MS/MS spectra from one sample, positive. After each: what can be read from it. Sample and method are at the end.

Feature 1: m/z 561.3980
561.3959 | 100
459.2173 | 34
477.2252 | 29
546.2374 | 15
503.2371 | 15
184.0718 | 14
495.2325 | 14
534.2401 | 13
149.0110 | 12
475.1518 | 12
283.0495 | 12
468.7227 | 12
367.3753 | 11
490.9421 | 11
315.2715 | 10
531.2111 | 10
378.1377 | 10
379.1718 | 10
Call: Unassigned. RT = 9.5 min

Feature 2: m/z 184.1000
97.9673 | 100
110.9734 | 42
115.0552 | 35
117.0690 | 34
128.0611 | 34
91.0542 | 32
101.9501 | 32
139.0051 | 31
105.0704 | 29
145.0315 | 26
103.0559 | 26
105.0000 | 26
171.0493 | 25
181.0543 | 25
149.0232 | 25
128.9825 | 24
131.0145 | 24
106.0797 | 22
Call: By mass alone: 115.0552 C9H7+. RT = 10.8 min

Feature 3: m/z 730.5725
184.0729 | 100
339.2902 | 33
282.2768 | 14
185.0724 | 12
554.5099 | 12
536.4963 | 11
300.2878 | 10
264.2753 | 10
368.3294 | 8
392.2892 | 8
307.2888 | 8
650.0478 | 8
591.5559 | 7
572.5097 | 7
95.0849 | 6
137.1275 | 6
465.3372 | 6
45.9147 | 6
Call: Ion formula probably C41H81NO7P+. Likely class: Glycerophospholipids. Confidence 0.76. RT = 12.5 min.
Peak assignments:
  m/z 554.5099 C34H68NO4+
  m/z 392.2892 C20H43NO4P+
  m/z 368.3294 C26H42N+
  m/z 339.2902 C21H39O3+
  m/z 300.2878 C18H38NO2+
  m/z 282.2768 C18H36NO+
  m/z 95.0849 C7H11+

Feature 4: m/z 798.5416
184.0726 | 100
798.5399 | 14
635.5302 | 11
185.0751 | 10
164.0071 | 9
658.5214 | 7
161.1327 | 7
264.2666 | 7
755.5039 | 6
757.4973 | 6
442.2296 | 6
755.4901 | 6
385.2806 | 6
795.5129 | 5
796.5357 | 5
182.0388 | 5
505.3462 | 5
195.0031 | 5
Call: Ion formula probably C47H77NO7P+. RT = 13.6 min.
Peak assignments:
  m/z 755.5039 C45H72O7P+ loss of C2H5N
  m/z 658.5214 C44H68NO3+
  m/z 264.2666 C18H34N+
  m/z 161.1327 C12H17+

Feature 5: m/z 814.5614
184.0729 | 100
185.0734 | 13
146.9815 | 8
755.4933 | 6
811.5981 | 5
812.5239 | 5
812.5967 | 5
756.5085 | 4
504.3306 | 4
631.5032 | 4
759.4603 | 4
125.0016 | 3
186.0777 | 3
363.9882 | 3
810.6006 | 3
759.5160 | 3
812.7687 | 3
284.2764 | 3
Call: Likely the lipid PC 36:4;O2 (C44H80NO10P, [M+H]+). Confidence 0.76. RT = 13.6 min

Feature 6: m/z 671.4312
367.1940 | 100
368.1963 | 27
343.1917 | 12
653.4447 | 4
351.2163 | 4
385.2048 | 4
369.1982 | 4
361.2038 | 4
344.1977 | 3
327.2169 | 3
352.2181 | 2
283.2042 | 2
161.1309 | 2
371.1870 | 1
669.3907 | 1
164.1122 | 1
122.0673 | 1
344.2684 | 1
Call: Unassigned. RT = 10.9 min

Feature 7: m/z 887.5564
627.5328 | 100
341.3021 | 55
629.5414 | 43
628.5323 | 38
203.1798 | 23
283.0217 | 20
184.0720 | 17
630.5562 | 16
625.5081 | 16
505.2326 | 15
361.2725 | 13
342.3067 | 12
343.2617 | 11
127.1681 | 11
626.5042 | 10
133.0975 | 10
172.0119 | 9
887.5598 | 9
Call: A weak lead: PI 38:4, C47H83O13P, [M+H]+. Confidence 0.56. RT = 12.7 min.
Peak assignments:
  m/z 887.5598 C47H84O13P+ (precursor)
  m/z 630.5562 C41H74O4+•
  m/z 627.5328 C41H71O4+
  m/z 361.2725 C23H37O3+
  m/z 343.2617 C23H35O2+
  m/z 341.3021 C21H41O3+
  m/z 203.1798 C15H23+

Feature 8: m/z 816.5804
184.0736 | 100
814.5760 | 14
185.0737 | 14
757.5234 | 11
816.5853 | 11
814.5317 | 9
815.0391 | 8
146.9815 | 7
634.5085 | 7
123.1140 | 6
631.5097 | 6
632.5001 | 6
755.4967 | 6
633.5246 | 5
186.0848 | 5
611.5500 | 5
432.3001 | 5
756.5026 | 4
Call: Ion formula probably C46H84NNaO7P+. This ion alone may not settle the call. Confidence 0.74. RT = 13.7 min.
Peak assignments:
  m/z 816.5853 C46H84NNaO7P+ (precursor)
  m/z 146.9815 C2H5NaO4P+

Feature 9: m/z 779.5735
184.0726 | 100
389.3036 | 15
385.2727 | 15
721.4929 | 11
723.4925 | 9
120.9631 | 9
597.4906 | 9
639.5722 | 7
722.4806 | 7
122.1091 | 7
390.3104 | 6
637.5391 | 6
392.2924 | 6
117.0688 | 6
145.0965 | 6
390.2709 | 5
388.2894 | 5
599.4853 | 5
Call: Ion formula probably C45H81NO7P+. RT = 13.8 min

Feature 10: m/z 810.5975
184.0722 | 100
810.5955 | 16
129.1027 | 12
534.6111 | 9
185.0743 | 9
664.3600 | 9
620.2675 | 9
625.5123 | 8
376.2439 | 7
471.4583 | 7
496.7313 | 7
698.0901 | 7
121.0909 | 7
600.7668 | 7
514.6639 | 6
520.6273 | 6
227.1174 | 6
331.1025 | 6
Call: Likely the lipid PC 38:4 (C46H84NO8P, [M+H]+). Confidence 0.81. RT = 10.7 min.
Peak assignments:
  m/z 810.5955 C46H85NO8P+ (precursor)
  m/z 625.5123 C34H74O7P+
  m/z 471.4583 C33H59O+

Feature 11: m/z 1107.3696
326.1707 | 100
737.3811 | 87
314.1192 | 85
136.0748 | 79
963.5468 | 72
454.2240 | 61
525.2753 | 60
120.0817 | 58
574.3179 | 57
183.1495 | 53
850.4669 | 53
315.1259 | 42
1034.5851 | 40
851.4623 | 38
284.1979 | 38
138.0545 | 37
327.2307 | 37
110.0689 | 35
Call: By mass alone: 120.0817 C8H10N+. RT = 7.6 min

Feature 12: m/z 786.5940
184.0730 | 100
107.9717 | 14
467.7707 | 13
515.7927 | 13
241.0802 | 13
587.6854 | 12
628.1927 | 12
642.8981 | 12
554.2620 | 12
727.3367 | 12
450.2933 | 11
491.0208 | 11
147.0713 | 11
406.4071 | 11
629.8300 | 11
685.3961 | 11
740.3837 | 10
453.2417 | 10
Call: Ion formula probably C44H85NO8P+. A better scan would help confirm this. Much of the strong signal is not assigned to this ion. RT = 9.8 min

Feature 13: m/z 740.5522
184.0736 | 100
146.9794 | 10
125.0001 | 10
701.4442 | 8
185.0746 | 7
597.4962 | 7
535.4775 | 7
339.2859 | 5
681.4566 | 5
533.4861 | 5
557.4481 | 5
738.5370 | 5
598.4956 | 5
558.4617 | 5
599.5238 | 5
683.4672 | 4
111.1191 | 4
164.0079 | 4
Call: Ion formula probably C42H79NO7P+. Likely class: Glycerophospholipids. A better scan would help confirm this. Confidence 0.83. RT = 13.1 min.
Peak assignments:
  m/z 598.4956 C35H69NO4P+
  m/z 597.4962 C36H70O4P+
  m/z 125.0001 C2H6O4P+

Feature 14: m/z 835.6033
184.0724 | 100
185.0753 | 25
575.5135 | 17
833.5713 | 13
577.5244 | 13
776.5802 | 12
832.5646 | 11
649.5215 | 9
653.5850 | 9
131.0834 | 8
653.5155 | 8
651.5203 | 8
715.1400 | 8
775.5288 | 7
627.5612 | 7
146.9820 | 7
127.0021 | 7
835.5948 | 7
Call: A weak lead: PC 40:6, C48H84NO8P, [M+H]+. The selected precursor is its M+1 isotope peak. Confidence 0.59. RT = 12.2 min

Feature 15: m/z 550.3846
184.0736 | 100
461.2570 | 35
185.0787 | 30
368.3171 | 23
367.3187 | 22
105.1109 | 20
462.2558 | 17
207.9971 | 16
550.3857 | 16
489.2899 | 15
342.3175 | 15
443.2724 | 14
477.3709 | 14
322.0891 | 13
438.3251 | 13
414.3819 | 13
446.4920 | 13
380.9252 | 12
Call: Ion C28H57NO7P+, likely [M+H]+ of C28H56NO7P; structure open. Much of the strong signal is not assigned to this ion. RT = 9.9 min

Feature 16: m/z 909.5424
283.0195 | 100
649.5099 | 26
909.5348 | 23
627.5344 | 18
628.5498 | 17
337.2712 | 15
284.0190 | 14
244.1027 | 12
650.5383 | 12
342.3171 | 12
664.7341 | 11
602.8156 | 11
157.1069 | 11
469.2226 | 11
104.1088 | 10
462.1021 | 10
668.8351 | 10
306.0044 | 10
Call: A weak lead: PI 38:4, C47H83O13P, [M+Na]+. Confidence 0.63. RT = 11.8 min

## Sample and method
Sample origin: Mus musculus
Acquired on: maXis
Preparation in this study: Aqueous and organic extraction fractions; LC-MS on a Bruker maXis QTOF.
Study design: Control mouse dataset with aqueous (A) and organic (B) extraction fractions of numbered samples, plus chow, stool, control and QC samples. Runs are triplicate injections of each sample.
This injection: extract: aqueous
Project: Mouse dataset
MassIVE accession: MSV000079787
